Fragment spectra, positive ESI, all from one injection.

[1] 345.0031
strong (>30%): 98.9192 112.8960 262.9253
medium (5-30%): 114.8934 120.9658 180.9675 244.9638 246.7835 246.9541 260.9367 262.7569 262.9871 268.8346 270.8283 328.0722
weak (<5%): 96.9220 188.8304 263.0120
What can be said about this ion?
Reads as inorganic or metal-containing ion. (p = 0.80). It comes off at 0.4 min.

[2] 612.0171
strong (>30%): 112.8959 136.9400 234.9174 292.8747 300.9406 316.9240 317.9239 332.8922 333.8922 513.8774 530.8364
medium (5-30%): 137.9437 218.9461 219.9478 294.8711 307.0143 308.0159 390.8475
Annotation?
Reads as inorganic or metal-containing ion. (p = 0.80). It comes off at 0.4 min.

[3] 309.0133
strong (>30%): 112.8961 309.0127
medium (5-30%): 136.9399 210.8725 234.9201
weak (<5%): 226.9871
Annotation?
Reads as inorganic or metal-containing ion. (p = 0.80). It comes off at 0.4 min.

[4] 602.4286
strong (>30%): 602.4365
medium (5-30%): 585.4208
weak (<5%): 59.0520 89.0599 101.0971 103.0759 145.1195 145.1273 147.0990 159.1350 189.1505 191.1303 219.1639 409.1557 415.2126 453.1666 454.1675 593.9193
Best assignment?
Fragments with one fitting formula: 103.0759 C5H11O2+, 101.0971 C6H13O+, 89.0599 C4H9O2+. No confident formula. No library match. It comes off at 0.6 min.

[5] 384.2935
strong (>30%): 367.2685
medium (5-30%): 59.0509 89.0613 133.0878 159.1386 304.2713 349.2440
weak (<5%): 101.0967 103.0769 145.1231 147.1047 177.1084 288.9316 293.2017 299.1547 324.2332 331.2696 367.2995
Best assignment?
Mass differences fit NH3 to 367.2685. Fragments with one fitting formula: 159.1386 C9H19O2+. No confident formula. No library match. It comes off at 0.6 min.

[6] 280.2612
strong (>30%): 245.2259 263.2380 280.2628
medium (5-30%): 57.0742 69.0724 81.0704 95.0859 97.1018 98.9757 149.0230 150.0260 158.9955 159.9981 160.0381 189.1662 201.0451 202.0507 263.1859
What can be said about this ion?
Best ion formula, uncertain: C18H34NO+. It comes off at 1.0 min.

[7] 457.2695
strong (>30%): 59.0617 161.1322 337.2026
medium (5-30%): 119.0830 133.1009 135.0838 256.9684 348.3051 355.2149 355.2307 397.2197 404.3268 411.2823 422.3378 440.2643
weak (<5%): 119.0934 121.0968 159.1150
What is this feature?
Fragments with one fitting formula: 161.1322 C12H17+, 133.1009 C10H13+. No confident formula. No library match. It comes off at 1.0 min.

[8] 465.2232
strong (>30%): 405.1678 [C23H26NaO5+ (loss of C3H8O)] 465.2243 [C26H34NaO6+ (precursor)]
medium (5-30%): 448.1732
weak (<5%): 133.0675 161.0360 175.0224 195.0356 233.1199 331.1512 [C17H24NaO5+] 336.0458 385.2815 391.1025 392.1108 429.3300 447.1727
What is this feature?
Best ion formula, uncertain: C26H34NaO6+. This scan alone may not settle the call. (p = 0.68). It comes off at 1.4 min.

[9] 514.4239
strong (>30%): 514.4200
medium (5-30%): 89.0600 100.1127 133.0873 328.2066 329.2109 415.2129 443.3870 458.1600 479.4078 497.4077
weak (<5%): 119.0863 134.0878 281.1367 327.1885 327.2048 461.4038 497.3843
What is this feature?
Fragments with one fitting formula: 119.0863 C9H11+, 100.1127 C6H14N+, 89.0600 C4H9O2+. No confident formula. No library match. It comes off at 1.8 min.

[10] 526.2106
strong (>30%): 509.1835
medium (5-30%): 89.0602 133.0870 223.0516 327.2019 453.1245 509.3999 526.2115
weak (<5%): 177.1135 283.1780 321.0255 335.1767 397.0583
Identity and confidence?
Mass differences fit NH3 to 509.1835. Fragments with one fitting formula: 89.0602 C4H9O2+. No confident formula. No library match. It comes off at 2.2 min.

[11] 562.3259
strong (>30%): 562.3265 [C26H54KNO7P+ (precursor)]
medium (5-30%): 503.2555 [C23H45KO7P+ (loss of C3H9N)] 545.3204
weak (<5%): 119.0874 133.0649 [C9H9O+] 162.9590 244.9962 [C7H11KO5P+] 341.3055 [C21H41O3+] 411.1711 461.1779 502.3310 509.4048 512.1271 527.3846 527.4084 531.2629 545.2498 545.4053
Identity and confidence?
C26H54KNO7P+; most likely C26H54NO7P as [M+K]+. No structure assigned. Likely class: Glycerophospholipids. This scan alone may not settle the call. (p = 0.79). It comes off at 2.4 min.

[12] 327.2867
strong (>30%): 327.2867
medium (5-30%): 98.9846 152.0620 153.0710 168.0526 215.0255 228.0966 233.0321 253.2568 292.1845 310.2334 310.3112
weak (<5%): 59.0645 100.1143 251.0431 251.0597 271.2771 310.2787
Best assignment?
Composition C20H39O3+; not identified further. This scan alone may not settle the call. It comes off at 3.2 min.

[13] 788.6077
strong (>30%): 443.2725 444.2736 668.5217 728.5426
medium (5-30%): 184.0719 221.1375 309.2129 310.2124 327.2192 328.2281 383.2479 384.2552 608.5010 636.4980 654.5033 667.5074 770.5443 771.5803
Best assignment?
Mass differences fit NH3 to 771.5803. No confident formula. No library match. It comes off at 3.2 min.

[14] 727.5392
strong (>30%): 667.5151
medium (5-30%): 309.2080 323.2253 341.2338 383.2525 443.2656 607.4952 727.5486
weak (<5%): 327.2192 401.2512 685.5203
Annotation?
Formula candidates: C40H76N2O7P+ (score 0.11, explains 97%). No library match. It comes off at 3.3 min.

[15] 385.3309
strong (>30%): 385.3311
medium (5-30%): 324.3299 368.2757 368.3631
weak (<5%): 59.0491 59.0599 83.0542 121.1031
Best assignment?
Fragments with one fitting formula: 59.0599 C2H7N2+, 59.0491 C3H7O+. No confident formula. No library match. It comes off at 3.6 min.

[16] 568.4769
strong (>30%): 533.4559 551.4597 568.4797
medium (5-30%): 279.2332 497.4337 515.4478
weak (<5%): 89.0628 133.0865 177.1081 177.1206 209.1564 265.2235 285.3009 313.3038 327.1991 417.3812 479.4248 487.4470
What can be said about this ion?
Best ion formula, uncertain: C30H66NO8+. This spectrum alone may not be enough to confirm it. It comes off at 3.6 min.

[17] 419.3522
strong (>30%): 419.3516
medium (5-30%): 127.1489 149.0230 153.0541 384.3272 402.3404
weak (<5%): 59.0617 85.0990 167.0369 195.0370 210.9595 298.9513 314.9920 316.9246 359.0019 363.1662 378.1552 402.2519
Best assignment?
Fragments with one fitting formula: 127.1489 C9H19+. No confident formula. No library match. It comes off at 3.6 min.

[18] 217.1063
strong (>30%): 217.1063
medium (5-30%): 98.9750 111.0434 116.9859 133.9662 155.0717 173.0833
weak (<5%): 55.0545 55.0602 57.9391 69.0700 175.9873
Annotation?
Best ion formula, uncertain: C9H14N4NaO+. It comes off at 3.8 min.

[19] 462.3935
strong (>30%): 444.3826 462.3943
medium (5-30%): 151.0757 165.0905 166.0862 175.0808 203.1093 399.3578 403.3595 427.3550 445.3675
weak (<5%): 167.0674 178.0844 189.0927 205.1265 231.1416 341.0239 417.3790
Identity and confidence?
Mass differences fit NH3 to 445.3675, H2O to 444.3826. Formula candidates: C29H52NO3+ (score 0.96, explains 60%). The first would be C29H51NO3 as [M+H]+. Under C29H52NO3+: assigned ions: 445.3675 C29H49O3+, 444.3826 C29H50NO2+, 427.3550 C29H47O2+, 403.3595 C27H47O2+, 166.0862 C9H12NO2+, 165.0905 C10H13O2+, 151.0757 C9H11O2+. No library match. It comes off at 4.2 min.

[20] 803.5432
strong (>30%): 413.2684 803.5360 [C48H76NaO8+ (precursor)]
medium (5-30%): 429.3754 [C29H49O2+]
weak (<5%): 184.0751 699.4429 741.3912 785.5496
What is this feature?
Best ion formula, uncertain: C48H76NaO8+. (p = 0.61). It comes off at 4.2 min.

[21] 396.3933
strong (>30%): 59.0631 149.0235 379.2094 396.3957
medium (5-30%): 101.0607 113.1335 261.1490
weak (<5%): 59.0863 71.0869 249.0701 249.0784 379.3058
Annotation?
Fragments with one fitting formula: 113.1335 C8H17+, 101.0607 C5H9O2+. No confident formula. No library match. It comes off at 4.4 min.

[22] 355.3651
strong (>30%): 338.3419 [C22H44NO+ (loss of NH3)]
medium (5-30%): 303.3041 321.3156
weak (<5%): 69.0721 83.0868 97.1017 121.1011 135.1167 149.1331
Identity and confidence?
Best ion formula, uncertain: C22H47N2O+. (p = 0.81). It comes off at 4.6 min.

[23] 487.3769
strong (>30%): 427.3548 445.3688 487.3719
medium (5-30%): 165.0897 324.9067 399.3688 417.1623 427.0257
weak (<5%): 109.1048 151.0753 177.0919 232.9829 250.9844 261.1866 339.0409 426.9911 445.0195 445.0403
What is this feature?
Mass differences fit C2H2O to 445.3688, C2H4O2 to 427.3548. No confident formula. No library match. It comes off at 5.4 min.

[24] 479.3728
strong (>30%): 391.3532 419.3504 [C27H47O3+ (loss of C2H4O2)] 433.3665 [C28H49O3+ (loss of CH2O2)] 461.3640 [C29H49O4+ (loss of H2O)] 479.3723 [C29H51O5+ (precursor)]
medium (5-30%): 100.1124 111.1159 [C8H15+] 125.0597 [C7H9O2+] 127.0728 167.0685 195.0340 307.3098 349.2765 401.3459 419.3829 437.3564 437.3785 461.3886
Annotation?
Best ion formula, uncertain: C29H51O5+. (p = 0.60). It comes off at 5.6 min.

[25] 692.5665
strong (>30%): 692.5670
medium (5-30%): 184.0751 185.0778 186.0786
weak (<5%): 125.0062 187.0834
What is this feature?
Formula candidates: C37H79N3O6P+ (score 0.15, explains 93%). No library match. It comes off at 5.7 min.

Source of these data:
Species: Homo sapiens
Treatment: before aromatase inhibitor therapy
Material: serum
Method: positive mode
Clinical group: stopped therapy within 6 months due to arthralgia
Time: baseline
Title: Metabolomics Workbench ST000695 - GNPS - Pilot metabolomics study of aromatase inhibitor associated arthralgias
